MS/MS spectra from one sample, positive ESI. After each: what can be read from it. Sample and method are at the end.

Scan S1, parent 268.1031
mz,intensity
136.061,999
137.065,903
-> Likely Adenosine, Nc1ncnc2c1ncn2C1OC(CO)C(O)C1O (C10H13N5O4, [M+H]+). Confidence 0.79. Elutes at 3.8 min.
Possible structures for C10H13N5O4 [M+H]+ (probability): Adenosine, Nc1ncnc2c1ncn2C1OC(CO)C(O)C1O: 0.79; none of these: 0.21
Fragment ions: 136.061 C5H6N5+ protonated adenine

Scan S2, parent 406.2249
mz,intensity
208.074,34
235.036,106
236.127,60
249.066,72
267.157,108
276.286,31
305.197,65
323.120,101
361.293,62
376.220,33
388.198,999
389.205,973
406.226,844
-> Ion formula C22H33ClN3O2+; adduct and structure open. A better scan would help confirm this. Much of the strong signal is not assigned to this ion. Elutes at 6.3 min.

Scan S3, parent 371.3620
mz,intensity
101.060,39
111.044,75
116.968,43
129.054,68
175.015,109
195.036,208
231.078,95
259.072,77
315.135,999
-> Fragments with one fitting formula: 129.054 C6H9O3+, 111.044 C6H7O2+. No confident formula. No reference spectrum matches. Elutes at 11.5 min.

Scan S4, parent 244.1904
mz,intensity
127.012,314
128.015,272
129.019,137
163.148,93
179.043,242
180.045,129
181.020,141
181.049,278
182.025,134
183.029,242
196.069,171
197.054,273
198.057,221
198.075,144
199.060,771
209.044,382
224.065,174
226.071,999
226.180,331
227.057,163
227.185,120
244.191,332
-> Losses from the precursor: H2O to 226.180. No confident formula. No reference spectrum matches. Elutes at 4.1 min.

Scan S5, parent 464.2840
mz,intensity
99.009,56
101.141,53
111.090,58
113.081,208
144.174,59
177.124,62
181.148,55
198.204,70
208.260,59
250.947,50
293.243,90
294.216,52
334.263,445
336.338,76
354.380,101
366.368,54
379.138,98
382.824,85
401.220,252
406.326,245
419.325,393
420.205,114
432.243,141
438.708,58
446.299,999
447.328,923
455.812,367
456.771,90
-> Fragments with one fitting formula: 144.174 C9H22N+, 113.081 C4H9N4+. No confident formula. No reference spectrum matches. Elutes at 7.1 min.

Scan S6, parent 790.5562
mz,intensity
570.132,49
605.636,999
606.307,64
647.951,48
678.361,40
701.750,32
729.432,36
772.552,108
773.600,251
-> Best ion formula, uncertain: C42H81NO10P+. Much of the strong signal is not assigned to this ion. Elutes at 15.0 min.

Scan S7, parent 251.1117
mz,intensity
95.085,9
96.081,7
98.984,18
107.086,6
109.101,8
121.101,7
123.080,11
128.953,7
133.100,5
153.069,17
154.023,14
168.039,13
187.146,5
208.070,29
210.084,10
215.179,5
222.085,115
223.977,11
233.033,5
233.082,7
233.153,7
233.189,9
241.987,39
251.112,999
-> Fragments with one fitting formula: 123.080 C8H11O+, 121.101 C9H13+, 109.101 C8H13+, 96.081 C6H10N+, 95.085 C7H11+. No confident formula. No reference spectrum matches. Elutes at 7.6 min.

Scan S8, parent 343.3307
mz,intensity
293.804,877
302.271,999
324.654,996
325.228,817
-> Best ion formula, uncertain: C20H43N2O2+. Elutes at 14.8 min.

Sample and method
Sample origin: Mus musculus
Instrument: LTQ Orbitrap Velos
Extract: MPLEx chloroform/methanol, lipid phase
Strain: C57BL/6J
Material: brain cortex
Time: 4 days
Method: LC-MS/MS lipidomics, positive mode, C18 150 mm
Treatment: wild-type West Nile virus
Data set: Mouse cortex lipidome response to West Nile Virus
Tags: omics, lipidomics, WNV
MassIVE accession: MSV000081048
